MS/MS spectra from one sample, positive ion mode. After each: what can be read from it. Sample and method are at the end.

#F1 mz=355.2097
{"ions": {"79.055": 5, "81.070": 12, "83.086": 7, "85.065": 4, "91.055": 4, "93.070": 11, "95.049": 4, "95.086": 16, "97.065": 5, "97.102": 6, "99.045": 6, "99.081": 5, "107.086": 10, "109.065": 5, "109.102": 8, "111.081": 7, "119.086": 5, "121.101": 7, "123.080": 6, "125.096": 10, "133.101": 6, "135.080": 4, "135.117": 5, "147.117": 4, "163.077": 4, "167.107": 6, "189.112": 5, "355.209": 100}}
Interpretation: Tentatively 9-[2-(2-butoxyethoxy)ethoxy]-9-oxononanoic acid, CCCCOCCOCCOC(=O)CCCCCCCC(=O)O (C17H32O6, [M+Na]+). Likely class: Fatty Acyls. This ion alone may not settle the call. Retention 285 s.
Peak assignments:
- 79.055 = C6H7+
- 81.070 = C6H9+
- 83.086 = C6H11+
- 85.065 = C5H9O+
- 91.055 = C7H7+
- 93.070 = C7H9+
- 95.049 = C6H7O+
- 95.086 = C7H11+
- 97.065 = C6H9O+
- 97.102 = C7H13+
- 99.081 = C6H11O+
- 107.086 = C8H11+
- 109.065 = C7H9O+
- 109.102 = C8H13+
- 111.081 = C7H11O+
- 119.086 = C9H11+
- 121.101 = C9H13+
- 133.101 = C10H13+
- 135.117 = C10H15+
- 147.117 = C11H15+
- 167.107 = C10H15O2+ (loss of C7H17NaO4)
- 189.112 = C9H17O4+ (loss of C8H15NaO2)
- 355.209 = C17H32NaO6+ precursor

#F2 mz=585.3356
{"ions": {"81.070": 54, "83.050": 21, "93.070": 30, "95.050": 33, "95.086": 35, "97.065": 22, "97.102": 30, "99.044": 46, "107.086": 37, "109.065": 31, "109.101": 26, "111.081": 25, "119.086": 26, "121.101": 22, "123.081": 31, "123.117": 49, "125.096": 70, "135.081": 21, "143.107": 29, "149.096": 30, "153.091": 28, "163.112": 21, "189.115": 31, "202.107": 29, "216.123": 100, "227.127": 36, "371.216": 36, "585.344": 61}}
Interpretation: Fragments with one fitting formula: 163.112 C11H15O+, 143.107 C8H15O2+, 123.117 C9H15+, 121.101 C9H13+, 119.086 C9H11+, 111.081 C7H11O+, 109.101 C8H13+, 109.065 C7H9O+, 107.086 C8H11+, 99.044 C5H7O2+, 97.102 C7H13+, 97.065 C6H9O+, 95.086 C7H11+, 95.050 C6H7O+, 93.070 C7H9+, 83.050 C5H7O+, 81.070 C6H9+. Retention 262 s.

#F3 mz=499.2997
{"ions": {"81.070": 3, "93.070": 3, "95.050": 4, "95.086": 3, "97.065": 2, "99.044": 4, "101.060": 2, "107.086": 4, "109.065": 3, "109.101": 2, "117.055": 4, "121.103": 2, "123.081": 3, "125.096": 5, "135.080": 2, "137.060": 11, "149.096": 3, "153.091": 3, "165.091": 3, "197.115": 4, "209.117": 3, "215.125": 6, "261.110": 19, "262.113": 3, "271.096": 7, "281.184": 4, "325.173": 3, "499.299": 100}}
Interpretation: Fragments with one fitting formula: 149.096 C10H13O+, 117.055 C5H9O3+, 109.101 C8H13+, 109.065 C7H9O+, 107.086 C8H11+, 101.060 C5H9O2+, 99.044 C5H7O2+, 97.065 C6H9O+, 95.086 C7H11+, 95.050 C6H7O+, 93.070 C7H9+, 81.070 C6H9+. Retention 224 s.

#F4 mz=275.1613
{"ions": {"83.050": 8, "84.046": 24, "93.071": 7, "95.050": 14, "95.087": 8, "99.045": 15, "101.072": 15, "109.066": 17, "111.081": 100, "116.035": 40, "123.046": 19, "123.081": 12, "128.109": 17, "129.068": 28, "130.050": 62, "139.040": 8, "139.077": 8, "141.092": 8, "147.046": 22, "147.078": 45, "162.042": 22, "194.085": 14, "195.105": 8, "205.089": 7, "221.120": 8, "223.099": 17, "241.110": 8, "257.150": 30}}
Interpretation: Fragments with one fitting formula: 130.050 C5H8NO3+, 116.035 C4H6NO3+, 111.081 C7H11O+. Retention 93 s.

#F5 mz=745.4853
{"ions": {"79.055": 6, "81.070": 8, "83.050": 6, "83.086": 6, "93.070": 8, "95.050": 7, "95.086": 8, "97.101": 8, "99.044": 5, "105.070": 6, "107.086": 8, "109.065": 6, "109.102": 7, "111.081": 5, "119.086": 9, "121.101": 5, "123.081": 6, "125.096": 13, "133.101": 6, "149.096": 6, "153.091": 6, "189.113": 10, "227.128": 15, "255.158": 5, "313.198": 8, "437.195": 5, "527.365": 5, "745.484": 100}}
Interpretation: Fragments with one fitting formula: 149.096 C10H13O+, 133.101 C10H13+, 121.101 C9H13+, 119.086 C9H11+, 111.081 C7H11O+, 109.102 C8H13+, 109.065 C7H9O+, 107.086 C8H11+, 105.070 C8H9+, 99.044 C5H7O2+, 97.101 C7H13+, 95.086 C7H11+, 95.050 C6H7O+, 93.070 C7H9+, 83.086 C6H11+, 83.050 C5H7O+, 81.070 C6H9+, 79.055 C6H7+. Tentative formulas, best first: C41H70NaO10+ (score 0.11, explains 100%); C43H69O10+ (score 0.09, explains 95%). Retention 291 s.

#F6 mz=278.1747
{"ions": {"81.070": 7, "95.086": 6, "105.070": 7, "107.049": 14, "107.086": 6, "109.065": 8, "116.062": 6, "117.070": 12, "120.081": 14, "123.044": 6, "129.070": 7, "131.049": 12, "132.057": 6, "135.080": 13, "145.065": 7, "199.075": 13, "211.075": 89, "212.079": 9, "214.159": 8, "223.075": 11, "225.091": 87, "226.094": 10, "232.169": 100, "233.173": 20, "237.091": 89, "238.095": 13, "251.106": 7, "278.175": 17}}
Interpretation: Ion C16H24NO3+, likely [M+H]+ of C16H23NO3; structure open. Some main peaks are unassigned, so the spectrum may be mixed. Retention 185 s.

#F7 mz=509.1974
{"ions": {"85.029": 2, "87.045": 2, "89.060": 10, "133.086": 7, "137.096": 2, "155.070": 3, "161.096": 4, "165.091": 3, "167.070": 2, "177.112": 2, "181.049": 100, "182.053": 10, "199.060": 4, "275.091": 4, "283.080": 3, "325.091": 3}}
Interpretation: Tentative formulas, best first: C20H33N2O13+ (score 0.79, explains 93%). Under C20H33N2O13+: peaks explained: 275.091 C15H15O5+, 199.060 C9H11O5+, 181.049 C9H9O4+, 133.086 C6H13O3+, 89.060 C4H9O2+. Retention 177 s.

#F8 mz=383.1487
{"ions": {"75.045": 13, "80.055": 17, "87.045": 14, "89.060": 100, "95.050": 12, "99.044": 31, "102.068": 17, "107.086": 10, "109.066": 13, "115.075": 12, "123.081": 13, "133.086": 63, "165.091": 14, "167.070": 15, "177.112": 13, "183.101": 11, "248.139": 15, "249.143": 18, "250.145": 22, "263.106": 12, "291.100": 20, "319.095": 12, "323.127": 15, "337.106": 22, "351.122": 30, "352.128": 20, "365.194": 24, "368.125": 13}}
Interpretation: Losses from the precursor: CH4O to 351.122, C2H4O2 to 323.127. Fragments with one fitting formula: 133.086 C6H13O3+, 115.075 C6H11O2+, 107.086 C8H11+, 99.044 C5H7O2+, 95.050 C6H7O+, 89.060 C4H9O2+, 87.045 C4H7O2+, 75.045 C3H7O2+. Retention 163 s.

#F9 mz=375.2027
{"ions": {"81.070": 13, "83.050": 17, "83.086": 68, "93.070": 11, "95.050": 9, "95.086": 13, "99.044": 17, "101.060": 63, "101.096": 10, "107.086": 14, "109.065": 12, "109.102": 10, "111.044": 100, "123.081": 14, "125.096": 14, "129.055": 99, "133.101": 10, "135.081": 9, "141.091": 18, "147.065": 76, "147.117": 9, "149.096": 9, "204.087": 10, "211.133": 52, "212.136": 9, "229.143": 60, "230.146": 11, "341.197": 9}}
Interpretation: Ion C18H31O8+, likely [M+H]+ of C18H30O8; structure open. Retention 238 s.
Candidates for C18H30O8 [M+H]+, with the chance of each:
- 6-[6-(5-carboxypentanoyloxy)hexoxy]-6-oxohexanoic acid, O=C(O)CCCCC(=O)OCCCCCCOC(=O)CCCCC(=O)O (10%)
- something else (90%)
Peak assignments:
- 81.070 = C6H9+
- 83.050 = C5H7O+
- 83.086 = C6H11+
- 93.070 = C7H9+
- 95.050 = C6H7O+
- 95.086 = C7H11+
- 99.044 = C5H7O2+
- 101.060 = C5H9O2+
- 101.096 = C6H13O+
- 107.086 = C8H11+
- 109.065 = C7H9O+
- 109.102 = C8H13+
- 111.044 = C6H7O2+
- 129.055 = C6H9O3+
- 133.101 = C10H13+
- 141.091 = C8H13O2+
- 147.065 = C6H11O4+
- 147.117 = C11H15+
- 149.096 = C10H13O+
- 211.133 = C12H19O3+ (loss of C6H12O5)
- 229.143 = C12H21O4+ (loss of C6H10O4)

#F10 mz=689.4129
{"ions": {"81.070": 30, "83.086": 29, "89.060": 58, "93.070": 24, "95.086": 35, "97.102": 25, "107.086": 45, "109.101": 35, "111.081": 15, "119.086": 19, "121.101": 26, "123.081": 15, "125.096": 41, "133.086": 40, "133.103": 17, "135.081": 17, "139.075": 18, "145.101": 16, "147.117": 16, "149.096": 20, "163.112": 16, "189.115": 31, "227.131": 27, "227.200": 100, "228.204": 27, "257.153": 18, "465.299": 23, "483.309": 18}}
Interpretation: Fragments with one fitting formula: 149.096 C10H13O+, 147.117 C11H15+, 145.101 C11H13+, 133.086 C6H13O3+, 121.101 C9H13+, 119.086 C9H11+, 111.081 C7H11O+, 109.101 C8H13+, 107.086 C8H11+, 97.102 C7H13+, 95.086 C7H11+, 93.070 C7H9+, 89.060 C4H9O2+, 83.086 C6H11+, 81.070 C6H9+. Retention 313 s.

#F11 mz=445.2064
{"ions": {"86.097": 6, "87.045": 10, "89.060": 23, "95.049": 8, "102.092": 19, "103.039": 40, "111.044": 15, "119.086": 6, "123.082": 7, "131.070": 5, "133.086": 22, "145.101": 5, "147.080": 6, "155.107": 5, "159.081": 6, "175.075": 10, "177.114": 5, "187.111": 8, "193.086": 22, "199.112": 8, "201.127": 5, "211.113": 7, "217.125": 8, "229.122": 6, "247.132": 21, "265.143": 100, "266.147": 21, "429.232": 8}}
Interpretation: Likely dihydrophaseic acid 4-O-glucoside, CC(C=CC1(O)C2(C)COC1(C)CC(OC1OC(CO)C(O)C(O)C1O)C2)=CC(=O)O or a close isomer (C21H32O10, [M+H]+). Likely class: Prenol lipids. Retention 134 s.
Candidates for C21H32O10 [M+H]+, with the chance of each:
- dihydrophaseic acid 4-O-glucoside, CC(C=CC1(O)C2(C)COC1(C)CC(OC1OC(CO)C(O)C(O)C1O)C2)=CC(=O)O (74%)
- something else (26%)
Peak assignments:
- 87.045 = C4H7O2+
- 89.060 = C4H9O2+
- 95.049 = C6H7O+
- 103.039 = C4H7O3+
- 111.044 = C6H7O2+
- 119.086 = C9H11+
- 131.070 = C6H11O3+
- 133.086 = C6H13O3+
- 145.101 = C11H13+
- 147.080 = C10H11O+
- 155.107 = C9H15O2+
- 159.081 = C11H11O+
- 175.075 = C11H11O2+
- 187.111 = C13H15O+
- 193.086 = C11H13O3+
- 199.112 = C14H15O+
- 201.127 = C14H17O+
- 229.122 = C15H17O2+
- 247.132 = C15H19O3+ (loss of C6H14O7)
- 265.143 = C15H21O4+ (loss of C6H12O6)

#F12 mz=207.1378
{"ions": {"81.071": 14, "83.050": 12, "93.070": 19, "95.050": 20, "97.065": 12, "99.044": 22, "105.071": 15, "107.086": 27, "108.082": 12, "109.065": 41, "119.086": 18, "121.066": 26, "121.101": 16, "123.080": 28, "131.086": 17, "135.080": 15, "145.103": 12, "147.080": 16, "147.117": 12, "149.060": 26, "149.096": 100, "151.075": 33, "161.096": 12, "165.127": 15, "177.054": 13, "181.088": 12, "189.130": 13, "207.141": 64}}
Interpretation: Losses from the precursor: C2H2O to 165.127, C2H6O to 161.096, C4H8 to 151.075, C2H4O2 to 147.117. Tentative formulas, best first: C13H19O2+ (score 0.90, explains 79%). Under C13H19O2+: fragment formulas: 165.127 C11H17O+, 161.096 C11H13O+, 151.075 C9H11O2+, 149.096 C10H13O+, 149.060 C9H9O2+, 147.117 C11H15+, 147.080 C10H11O+, 131.086 C10H11+, 121.101 C9H13+, 119.086 C9H11+, 109.065 C7H9O+, 107.086 C8H11+, 99.044 C5H7O2+, 97.065 C6H9O+, 95.050 C6H7O+, 93.070 C7H9+, 83.050 C5H7O+. Retention 89 s.

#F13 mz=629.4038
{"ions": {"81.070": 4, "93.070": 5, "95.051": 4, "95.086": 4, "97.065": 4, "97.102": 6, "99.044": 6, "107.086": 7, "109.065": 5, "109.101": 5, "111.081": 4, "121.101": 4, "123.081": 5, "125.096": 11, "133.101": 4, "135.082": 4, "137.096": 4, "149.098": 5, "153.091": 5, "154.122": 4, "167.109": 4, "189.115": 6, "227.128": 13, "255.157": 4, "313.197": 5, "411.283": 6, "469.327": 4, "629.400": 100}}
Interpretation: Fragments with one fitting formula: 133.101 C10H13+, 121.101 C9H13+, 111.081 C7H11O+, 109.101 C8H13+, 109.065 C7H9O+, 107.086 C8H11+, 99.044 C5H7O2+, 97.102 C7H13+, 97.065 C6H9O+, 95.086 C7H11+, 93.070 C7H9+, 81.070 C6H9+. Retention 267 s.

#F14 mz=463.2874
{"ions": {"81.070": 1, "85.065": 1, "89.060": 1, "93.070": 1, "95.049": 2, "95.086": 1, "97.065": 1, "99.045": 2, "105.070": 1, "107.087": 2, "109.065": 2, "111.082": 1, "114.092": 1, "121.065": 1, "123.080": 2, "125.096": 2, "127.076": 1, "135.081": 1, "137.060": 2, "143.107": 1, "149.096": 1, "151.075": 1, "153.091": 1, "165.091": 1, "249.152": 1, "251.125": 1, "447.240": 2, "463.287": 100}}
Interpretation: Ion C21H44NaO9+, likely [M+Na]+ of C21H44O9; structure open. This ion alone may not settle the call. Retention 184 s.
Peak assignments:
- 81.070 = C6H9+
- 85.065 = C5H9O+
- 89.060 = C4H9O2+
- 93.070 = C7H9+
- 95.049 = C6H7O+
- 95.086 = C7H11+
- 97.065 = C6H9O+
- 99.045 = C5H7O2+
- 105.070 = C8H9+
- 109.065 = C7H9O+
- 121.065 = C8H9O+
- 127.076 = C7H11O2+
- 137.060 = C8H9O2+
- 143.107 = C8H15O2+
- 149.096 = C10H13O+
- 153.091 = C9H13O2+
- 165.091 = C10H13O2+
- 463.287 = C21H44NaO9+ precursor

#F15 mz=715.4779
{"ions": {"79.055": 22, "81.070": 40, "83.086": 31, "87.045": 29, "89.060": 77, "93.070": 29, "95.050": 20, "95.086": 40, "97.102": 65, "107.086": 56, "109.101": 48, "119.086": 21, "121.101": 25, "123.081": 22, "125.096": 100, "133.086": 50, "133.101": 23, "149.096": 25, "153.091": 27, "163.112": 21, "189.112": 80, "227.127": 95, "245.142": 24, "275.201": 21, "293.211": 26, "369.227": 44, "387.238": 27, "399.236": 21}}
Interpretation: Ion formula probably C42H67O9+. Likely class: Macrolides and analogues. Retention 309 s.
Peak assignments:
- 79.055 = C6H7+
- 81.070 = C6H9+
- 83.086 = C6H11+
- 87.045 = C4H7O2+
- 93.070 = C7H9+
- 95.050 = C6H7O+
- 95.086 = C7H11+
- 97.102 = C7H13+
- 107.086 = C8H11+
- 109.101 = C8H13+
- 119.086 = C9H11+
- 121.101 = C9H13+
- 133.101 = C10H13+
- 149.096 = C10H13O+
- 153.091 = C9H13O2+
- 163.112 = C11H15O+
- 189.112 = C9H17O4+
- 227.127 = C12H19O4+
- 275.201 = C18H27O2+
- 293.211 = C18H29O3+
- 369.227 = C20H33O6+
- 387.238 = C20H35O7+
- 399.236 = C21H35O7+

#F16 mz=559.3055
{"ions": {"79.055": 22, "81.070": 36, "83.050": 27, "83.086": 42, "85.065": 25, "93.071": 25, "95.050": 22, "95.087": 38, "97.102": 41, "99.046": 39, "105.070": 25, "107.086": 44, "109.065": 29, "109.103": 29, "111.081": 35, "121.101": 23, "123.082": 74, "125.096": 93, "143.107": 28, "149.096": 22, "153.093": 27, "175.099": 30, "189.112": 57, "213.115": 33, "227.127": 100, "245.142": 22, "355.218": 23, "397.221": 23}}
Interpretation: Fragments with one fitting formula: 149.096 C10H13O+, 143.107 C8H15O2+, 121.101 C9H13+, 111.081 C7H11O+, 109.065 C7H9O+, 107.086 C8H11+, 105.070 C8H9+, 97.102 C7H13+, 95.050 C6H7O+, 85.065 C5H9O+, 83.086 C6H11+, 83.050 C5H7O+, 81.070 C6H9+, 79.055 C6H7+. Retention 270 s.

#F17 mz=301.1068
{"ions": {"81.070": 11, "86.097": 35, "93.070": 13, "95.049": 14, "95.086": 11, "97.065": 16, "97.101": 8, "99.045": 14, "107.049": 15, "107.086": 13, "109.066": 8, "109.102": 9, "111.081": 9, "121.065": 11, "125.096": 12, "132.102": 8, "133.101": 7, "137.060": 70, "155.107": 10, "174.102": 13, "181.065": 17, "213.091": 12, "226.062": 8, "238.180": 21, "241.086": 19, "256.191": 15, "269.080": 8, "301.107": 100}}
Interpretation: Losses from the precursor: CH4O to 269.080, C2H4O2 to 241.086. Fragments with one fitting formula: 174.102 C10H12N3+, 133.101 C10H13+, 132.102 C6H14NO2+, 121.065 C8H9O+, 111.081 C7H11O+, 109.102 C8H13+, 107.086 C8H11+, 107.049 C7H7O+, 99.045 C5H7O2+, 97.101 C7H13+, 97.065 C6H9O+, 95.086 C7H11+, 95.049 C6H7O+, 93.070 C7H9+, 86.097 C5H12N+, 81.070 C6H9+. Retention 203 s.

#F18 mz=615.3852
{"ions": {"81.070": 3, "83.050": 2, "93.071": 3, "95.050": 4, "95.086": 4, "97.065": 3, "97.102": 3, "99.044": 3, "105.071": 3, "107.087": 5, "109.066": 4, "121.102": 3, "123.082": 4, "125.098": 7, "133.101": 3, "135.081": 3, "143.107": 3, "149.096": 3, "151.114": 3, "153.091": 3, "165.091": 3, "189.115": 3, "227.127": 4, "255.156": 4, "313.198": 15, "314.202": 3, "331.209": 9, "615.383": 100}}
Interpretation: Fragments with one fitting formula: 149.096 C10H13O+, 143.107 C8H15O2+, 133.101 C10H13+, 121.102 C9H13+, 99.044 C5H7O2+, 97.102 C7H13+, 97.065 C6H9O+, 95.086 C7H11+, 95.050 C6H7O+, 81.070 C6H9+. Retention 252 s.

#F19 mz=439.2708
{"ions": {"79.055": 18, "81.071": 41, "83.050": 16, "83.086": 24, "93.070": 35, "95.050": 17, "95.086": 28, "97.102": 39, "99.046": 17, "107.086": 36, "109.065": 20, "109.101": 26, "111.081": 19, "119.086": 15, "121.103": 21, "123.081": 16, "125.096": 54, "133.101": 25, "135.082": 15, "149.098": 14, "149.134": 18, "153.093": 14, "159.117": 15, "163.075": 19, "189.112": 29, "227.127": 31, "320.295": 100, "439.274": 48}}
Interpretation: Fragments with one fitting formula: 159.117 C12H15+, 133.101 C10H13+, 119.086 C9H11+, 111.081 C7H11O+, 109.101 C8H13+, 109.065 C7H9O+, 107.086 C8H11+, 97.102 C7H13+, 95.086 C7H11+, 95.050 C6H7O+, 93.070 C7H9+, 83.086 C6H11+, 83.050 C5H7O+, 81.071 C6H9+, 79.055 C6H7+. Retention 273 s.

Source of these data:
Source given for the study: environmental samples
MS platform: Q-Exactive
Preparation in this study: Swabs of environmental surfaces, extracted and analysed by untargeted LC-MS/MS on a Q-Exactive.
Setting: human habitat
Material: environmental swab
Study: MS Human Habitat Group 2
